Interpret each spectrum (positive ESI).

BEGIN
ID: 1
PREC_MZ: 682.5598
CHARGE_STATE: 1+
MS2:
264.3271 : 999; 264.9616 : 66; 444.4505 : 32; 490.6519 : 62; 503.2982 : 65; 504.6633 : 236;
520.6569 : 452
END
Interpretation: Composition C40H76NO7+; not identified further. A better scan would help confirm this. Much of the strong signal is not assigned to this ion. It comes off at 53.3 min.

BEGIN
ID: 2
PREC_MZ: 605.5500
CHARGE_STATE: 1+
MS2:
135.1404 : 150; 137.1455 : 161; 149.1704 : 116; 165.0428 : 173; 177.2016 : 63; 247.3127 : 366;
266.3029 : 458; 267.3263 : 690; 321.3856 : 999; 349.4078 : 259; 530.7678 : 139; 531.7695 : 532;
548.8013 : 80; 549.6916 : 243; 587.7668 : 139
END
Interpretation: Composition C39H73O4+; not identified further. A better scan would help confirm this. It comes off at 53.4 min.

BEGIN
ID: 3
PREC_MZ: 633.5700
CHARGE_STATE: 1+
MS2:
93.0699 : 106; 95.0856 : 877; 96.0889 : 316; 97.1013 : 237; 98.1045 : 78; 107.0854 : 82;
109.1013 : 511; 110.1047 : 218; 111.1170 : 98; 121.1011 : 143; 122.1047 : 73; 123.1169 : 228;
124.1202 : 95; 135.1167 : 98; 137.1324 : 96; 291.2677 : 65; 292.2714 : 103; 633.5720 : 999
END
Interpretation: By mass alone: 137.1324 C10H17+, 135.1167 C10H15+, 123.1169 C9H15+, 121.1011 C9H13+, 111.1170 C8H15+, 109.1013 C8H13+, 107.0854 C8H11+, 97.1013 C7H13+, 95.0856 C7H11+, 93.0699 C7H9+. Formula: undetermined. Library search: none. It comes off at 54.3 min.

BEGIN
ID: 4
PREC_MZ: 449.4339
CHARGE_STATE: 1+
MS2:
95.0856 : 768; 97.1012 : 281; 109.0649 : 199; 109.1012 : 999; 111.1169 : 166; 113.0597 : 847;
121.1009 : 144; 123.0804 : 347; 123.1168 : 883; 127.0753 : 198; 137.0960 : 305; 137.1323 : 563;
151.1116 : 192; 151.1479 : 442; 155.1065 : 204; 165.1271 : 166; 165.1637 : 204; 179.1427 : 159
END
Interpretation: Ranked ion formulas (unconfirmed): C30H57O2+ (score 0.90, explains 100%). Assuming C30H57O2+: fragments: 179.1427 C12H19O+, 165.1637 C12H21+, 165.1271 C11H17O+, 155.1065 C9H15O2+, 151.1479 C11H19+, 151.1116 C10H15O+, 137.1323 C10H17+, 137.0960 C9H13O+, 127.0753 C7H11O2+, 123.1168 C9H15+, 123.0804 C8H11O+, 121.1009 C9H13+, 113.0597 C6H9O2+, 111.1169 C8H15+, 109.1012 C8H13+, 109.0649 C7H9O+, 97.1012 C7H13+, 95.0856 C7H11+. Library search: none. It comes off at 54.7 min.

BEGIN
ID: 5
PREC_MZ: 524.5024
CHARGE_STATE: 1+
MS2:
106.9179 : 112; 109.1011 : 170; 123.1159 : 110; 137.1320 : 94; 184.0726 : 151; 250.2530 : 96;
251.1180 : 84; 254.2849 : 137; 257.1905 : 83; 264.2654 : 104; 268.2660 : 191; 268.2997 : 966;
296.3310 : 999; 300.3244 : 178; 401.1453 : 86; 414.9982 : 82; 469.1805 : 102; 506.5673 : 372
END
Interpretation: Ion formula probably C33H66NO3+. A better scan would help confirm this. It comes off at 55.1 min.
Fragment ions: m/z 296.3310 C20H42N+; m/z 268.2997 C18H38N+; m/z 254.2849 C17H36N+; m/z 250.2530 C17H32N+; m/z 137.1320 C10H17+; m/z 123.1159 C9H15+; m/z 109.1011 C8H13+

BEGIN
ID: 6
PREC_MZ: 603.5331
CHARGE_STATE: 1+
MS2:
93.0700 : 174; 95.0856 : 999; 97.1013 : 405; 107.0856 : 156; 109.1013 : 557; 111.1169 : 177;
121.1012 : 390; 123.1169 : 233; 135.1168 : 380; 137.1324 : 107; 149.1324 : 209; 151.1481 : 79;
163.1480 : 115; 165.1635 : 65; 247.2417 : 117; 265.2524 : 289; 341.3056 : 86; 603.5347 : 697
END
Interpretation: Ion C39H71O4+, likely [M+H-H2O]+ of C39H72O5; structure open. Likely class: Glycerolipids. It comes off at 53.0 min.
Fragment ions: m/z 603.5347 C39H71O4+ (precursor); m/z 341.3056 C21H41O3+; m/z 265.2524 C18H33O+; m/z 247.2417 C18H31+; m/z 165.1635 C12H21+; m/z 163.1480 C12H19+; m/z 151.1481 C11H19+; m/z 149.1324 C11H17+; m/z 137.1324 C10H17+; m/z 135.1168 C10H15+; m/z 123.1169 C9H15+; m/z 121.1012 C9H13+; m/z 111.1169 C8H15+; m/z 109.1013 C8H13+; m/z 107.0856 C8H11+; m/z 97.1013 C7H13+; m/z 95.0856 C7H11+; m/z 93.0700 C7H9+

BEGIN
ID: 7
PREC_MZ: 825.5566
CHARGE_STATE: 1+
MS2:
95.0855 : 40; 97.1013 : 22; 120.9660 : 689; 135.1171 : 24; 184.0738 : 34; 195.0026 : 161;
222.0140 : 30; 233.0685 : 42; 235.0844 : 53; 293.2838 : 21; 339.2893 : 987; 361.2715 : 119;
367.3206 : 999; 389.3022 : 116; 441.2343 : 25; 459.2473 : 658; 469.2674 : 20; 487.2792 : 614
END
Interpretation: Ion formula probably C44H83NaO10P+. It comes off at 52.6 min.
Fragment ions: m/z 487.2792 C23H45NaO7P+; m/z 459.2473 C21H41NaO7P+; m/z 389.3022 C23H42NaO3+; m/z 367.3206 C23H43O3+; m/z 361.2715 C21H38NaO3+; m/z 339.2893 C21H39O3+; m/z 195.0026 C3H9NaO6P+

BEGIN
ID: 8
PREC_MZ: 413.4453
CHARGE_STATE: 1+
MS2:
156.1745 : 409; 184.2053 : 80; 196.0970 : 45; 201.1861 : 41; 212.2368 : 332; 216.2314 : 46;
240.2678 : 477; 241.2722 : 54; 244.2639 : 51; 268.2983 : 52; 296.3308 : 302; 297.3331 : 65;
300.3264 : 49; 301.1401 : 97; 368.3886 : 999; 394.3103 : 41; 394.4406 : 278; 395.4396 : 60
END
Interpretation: Neutral losses: C2H7N to 368.3886. Ranked ion formulas (unconfirmed): C26H57N2O+ (score 0.70, explains 61%). The first would be C26H56N2O as [M+H]+. Assuming C26H57N2O+: fragment formulas: 368.3886 C24H50NO+, 300.3264 C19H42NO+, 296.3308 C20H42N+, 244.2639 C15H34NO+, 240.2678 C16H34N+, 216.2314 C13H30NO+, 212.2368 C14H30N+, 184.2053 C12H26N+, 156.1745 C10H22N+. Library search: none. It comes off at 54.9 min.

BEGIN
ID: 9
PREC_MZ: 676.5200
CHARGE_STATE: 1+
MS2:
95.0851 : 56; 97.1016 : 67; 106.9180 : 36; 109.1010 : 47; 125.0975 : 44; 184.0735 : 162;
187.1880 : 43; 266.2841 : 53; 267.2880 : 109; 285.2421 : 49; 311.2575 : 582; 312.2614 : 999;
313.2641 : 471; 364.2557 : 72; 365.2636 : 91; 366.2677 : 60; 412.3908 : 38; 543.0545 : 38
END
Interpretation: By mass alone: 97.1016 C7H13+, 95.0851 C7H11+. Formula: undetermined. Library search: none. It comes off at 55.6 min.

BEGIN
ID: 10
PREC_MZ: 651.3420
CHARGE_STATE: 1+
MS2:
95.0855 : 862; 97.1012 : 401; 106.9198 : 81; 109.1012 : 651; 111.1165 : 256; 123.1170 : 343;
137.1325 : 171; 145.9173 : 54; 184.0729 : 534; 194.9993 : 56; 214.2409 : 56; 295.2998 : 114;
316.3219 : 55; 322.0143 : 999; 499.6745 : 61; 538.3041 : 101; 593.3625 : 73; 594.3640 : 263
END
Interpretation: By mass alone: 137.1325 C10H17+, 123.1170 C9H15+, 111.1165 C8H15+, 109.1012 C8H13+, 97.1012 C7H13+, 95.0855 C7H11+. Ranked ion formulas (unconfirmed): C30H56N2O9PS+ (score 0.25, explains 88%). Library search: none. It comes off at 52.6 min.

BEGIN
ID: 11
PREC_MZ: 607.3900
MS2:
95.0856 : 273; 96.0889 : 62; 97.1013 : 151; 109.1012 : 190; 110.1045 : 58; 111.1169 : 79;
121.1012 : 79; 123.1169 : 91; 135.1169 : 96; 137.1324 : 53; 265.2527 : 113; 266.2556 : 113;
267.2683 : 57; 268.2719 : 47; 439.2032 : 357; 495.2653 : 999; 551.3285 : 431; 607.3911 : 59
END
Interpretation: Ion C38H56O4P+, likely [M+H]+ of C38H55O4P; structure open. It comes off at 55.0 min.
Structure candidates for C38H55O4P [M+H]+, most likely first: CC(C)(C)c1ccc(OP(=O)(Oc2ccc(C(C)(C)C)cc2C(C)(C)C)Oc2ccc(C(C)(C)C)cc2C(C)(C)C)cc1 (in silico) 15%; (2-tert-butylphenyl) bis(2,4-ditert-butylphenyl) phosphate, CC(C)(C)c1ccc(OP(=O)(Oc2ccccc2C(C)(C)C)Oc2ccc(C(C)(C)C)cc2C(C)(C)C)c(C(C)(C)C)c1 6%; something else 79%
Fragment ions: m/z 607.3911 C38H56O4P+ (precursor); m/z 551.3285 C34H48O4P+ (loss of C4H8); m/z 495.2653 C30H40O4P+ (loss of C8H16); m/z 439.2032 C26H32O4P+ (loss of C12H24); m/z 267.2683 C18H35O+; m/z 265.2527 C18H33O+; m/z 137.1324 C10H17+; m/z 135.1169 C10H15+; m/z 123.1169 C9H15+; m/z 121.1012 C9H13+; m/z 111.1169 C8H15+; m/z 109.1012 C8H13+; m/z 97.1013 C7H13+; m/z 95.0856 C7H11+

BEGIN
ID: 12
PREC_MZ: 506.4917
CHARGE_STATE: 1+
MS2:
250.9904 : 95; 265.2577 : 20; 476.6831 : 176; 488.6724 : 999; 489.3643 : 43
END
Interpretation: Composition C33H64NO2+; not identified further. A better scan would help confirm this. Much of the strong signal is not assigned to this ion. It comes off at 55.1 min.

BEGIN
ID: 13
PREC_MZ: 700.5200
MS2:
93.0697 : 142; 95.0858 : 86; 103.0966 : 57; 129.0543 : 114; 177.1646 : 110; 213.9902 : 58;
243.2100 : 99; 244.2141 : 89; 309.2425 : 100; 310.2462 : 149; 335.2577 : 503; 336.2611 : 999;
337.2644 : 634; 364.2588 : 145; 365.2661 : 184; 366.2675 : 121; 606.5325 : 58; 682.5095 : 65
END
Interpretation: By mass alone: 95.0858 C7H11+, 93.0697 C7H9+. Formula: undetermined. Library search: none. It comes off at 55.3 min.

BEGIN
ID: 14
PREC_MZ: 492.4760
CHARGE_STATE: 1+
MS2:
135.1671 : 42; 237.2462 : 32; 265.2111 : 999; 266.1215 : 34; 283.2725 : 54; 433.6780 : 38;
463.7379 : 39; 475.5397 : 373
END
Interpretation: Composition C32H62NO2+; not identified further. A better scan would help confirm this. Much of the strong signal is not assigned to this ion. It comes off at 53.2 min.

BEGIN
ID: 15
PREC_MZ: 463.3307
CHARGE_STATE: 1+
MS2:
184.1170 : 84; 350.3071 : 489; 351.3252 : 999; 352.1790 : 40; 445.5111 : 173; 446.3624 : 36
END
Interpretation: Composition C30H43N2O2+; not identified further. A better scan would help confirm this. It comes off at 52.5 min.

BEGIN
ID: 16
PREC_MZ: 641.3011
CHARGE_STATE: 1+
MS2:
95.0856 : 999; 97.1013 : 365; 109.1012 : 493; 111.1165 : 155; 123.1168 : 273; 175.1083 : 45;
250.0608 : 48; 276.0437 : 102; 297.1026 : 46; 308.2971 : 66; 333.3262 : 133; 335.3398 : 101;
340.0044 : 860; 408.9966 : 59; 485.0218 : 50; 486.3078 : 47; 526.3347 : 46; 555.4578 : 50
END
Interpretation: By mass alone: 123.1168 C9H15+, 111.1165 C8H15+, 109.1012 C8H13+, 97.1013 C7H13+, 95.0856 C7H11+. Formula: undetermined. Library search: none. It comes off at 53.8 min.

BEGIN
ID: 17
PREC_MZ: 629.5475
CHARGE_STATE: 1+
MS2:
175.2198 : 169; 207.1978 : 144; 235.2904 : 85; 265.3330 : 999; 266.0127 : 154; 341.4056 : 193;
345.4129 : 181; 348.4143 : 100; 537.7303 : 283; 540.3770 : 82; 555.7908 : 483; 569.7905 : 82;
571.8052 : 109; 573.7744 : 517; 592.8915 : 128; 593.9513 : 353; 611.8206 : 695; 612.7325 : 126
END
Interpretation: Composition C41H73O4+; not identified further. A better scan would help confirm this. It comes off at 52.3 min.

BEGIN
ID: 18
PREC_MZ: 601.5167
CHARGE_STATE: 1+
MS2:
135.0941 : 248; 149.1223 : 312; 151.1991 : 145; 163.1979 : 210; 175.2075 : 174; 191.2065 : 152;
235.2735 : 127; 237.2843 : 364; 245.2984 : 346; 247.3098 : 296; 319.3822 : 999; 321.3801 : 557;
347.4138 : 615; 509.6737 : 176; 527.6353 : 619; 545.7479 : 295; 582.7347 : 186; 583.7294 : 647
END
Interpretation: Ion formula probably C39H69O4+. A better scan would help confirm this. It comes off at 55.1 min.

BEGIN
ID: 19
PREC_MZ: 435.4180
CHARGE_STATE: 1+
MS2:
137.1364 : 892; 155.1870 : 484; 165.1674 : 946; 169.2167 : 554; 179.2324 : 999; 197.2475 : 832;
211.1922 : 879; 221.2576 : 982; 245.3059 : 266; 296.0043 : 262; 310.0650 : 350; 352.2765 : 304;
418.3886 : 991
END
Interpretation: Composition C29H55O2+; not identified further. A better scan would help confirm this. Much of the strong signal is not assigned to this ion. It comes off at 53.2 min.

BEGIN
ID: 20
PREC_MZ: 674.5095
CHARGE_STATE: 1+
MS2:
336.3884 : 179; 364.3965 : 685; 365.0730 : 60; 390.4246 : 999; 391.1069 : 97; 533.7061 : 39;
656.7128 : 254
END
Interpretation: Ion formula probably C37H73NO7P+. It comes off at 55.5 min.

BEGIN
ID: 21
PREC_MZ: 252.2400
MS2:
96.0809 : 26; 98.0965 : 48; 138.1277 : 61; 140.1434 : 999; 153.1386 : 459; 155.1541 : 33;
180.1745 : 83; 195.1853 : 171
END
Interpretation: Ion C15H30N3+, likely [M+H]+ of C15H29N3; structure open. It comes off at 53.7 min.
Fragment ions: m/z 195.1853 C12H23N2+ (loss of C3H7N); m/z 180.1745 C12H22N+ (loss of C3H8N2); m/z 153.1386 C9H17N2+ (loss of C6H13N); m/z 140.1434 C9H18N+ (loss of C6H12N2); m/z 138.1277 C9H16N+ (loss of C6H14N2); m/z 98.0965 C6H12N+ (loss of C9H18N2)

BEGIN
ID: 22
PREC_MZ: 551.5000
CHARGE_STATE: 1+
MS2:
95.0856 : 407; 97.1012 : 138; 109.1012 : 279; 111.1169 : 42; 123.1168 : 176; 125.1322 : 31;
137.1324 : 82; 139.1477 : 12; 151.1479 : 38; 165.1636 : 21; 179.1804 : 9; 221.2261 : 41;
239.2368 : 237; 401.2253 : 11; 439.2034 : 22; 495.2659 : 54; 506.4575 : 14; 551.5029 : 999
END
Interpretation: Composition C35H67O4+; not identified further. Likely class: Glycerolipids. It comes off at 52.3 min.
Fragment ions: m/z 551.5029 C35H67O4+ (precursor); m/z 239.2368 C16H31O+; m/z 221.2261 C16H29+; m/z 165.1636 C12H21+; m/z 151.1479 C11H19+; m/z 137.1324 C10H17+; m/z 125.1322 C9H17+; m/z 123.1168 C9H15+; m/z 111.1169 C8H15+; m/z 109.1012 C8H13+; m/z 97.1012 C7H13+; m/z 95.0856 C7H11+

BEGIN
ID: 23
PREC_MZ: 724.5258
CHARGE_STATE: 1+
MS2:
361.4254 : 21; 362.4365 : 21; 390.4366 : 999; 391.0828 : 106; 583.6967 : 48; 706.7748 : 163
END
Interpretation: Ion formula probably C41H75NO7P+. Much of the strong signal is not assigned to this ion. It comes off at 55.6 min.

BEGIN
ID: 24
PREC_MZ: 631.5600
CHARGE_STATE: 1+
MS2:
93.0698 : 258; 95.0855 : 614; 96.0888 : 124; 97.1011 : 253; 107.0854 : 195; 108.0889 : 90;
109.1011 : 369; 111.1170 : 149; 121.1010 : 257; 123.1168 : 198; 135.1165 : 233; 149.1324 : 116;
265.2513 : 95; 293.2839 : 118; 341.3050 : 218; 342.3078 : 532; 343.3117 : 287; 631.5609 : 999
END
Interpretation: By mass alone: 149.1324 C11H17+, 135.1165 C10H15+, 123.1168 C9H15+, 121.1010 C9H13+, 111.1170 C8H15+, 109.1011 C8H13+, 107.0854 C8H11+, 97.1011 C7H13+, 95.0855 C7H11+, 93.0698 C7H9+. Formula: undetermined. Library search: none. It comes off at 53.8 min.

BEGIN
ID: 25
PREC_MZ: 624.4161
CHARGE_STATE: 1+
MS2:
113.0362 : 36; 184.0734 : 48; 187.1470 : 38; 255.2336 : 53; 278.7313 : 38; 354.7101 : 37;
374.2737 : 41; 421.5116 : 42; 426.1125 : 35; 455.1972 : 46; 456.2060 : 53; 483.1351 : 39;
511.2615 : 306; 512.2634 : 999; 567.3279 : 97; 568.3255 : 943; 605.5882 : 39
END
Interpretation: Ion formula probably C38H59NO4P+. Another ion of the same compound would help confirm this. Much of the strong signal is not assigned to this ion. It comes off at 55.1 min.

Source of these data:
Sample origin: Homo sapiens
MS platform: LTQ Orbitrap Velos
Study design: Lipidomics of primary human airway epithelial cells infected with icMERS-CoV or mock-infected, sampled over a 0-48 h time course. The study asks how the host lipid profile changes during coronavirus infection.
Sample: material: primary human airway epithelial cells; method: lipidomics LC-MS/MS positive mode, HSS T3 column, LTQ Orbitrap Velos; treatment: icMERS-CoV infection; time: 0 h
Dataset: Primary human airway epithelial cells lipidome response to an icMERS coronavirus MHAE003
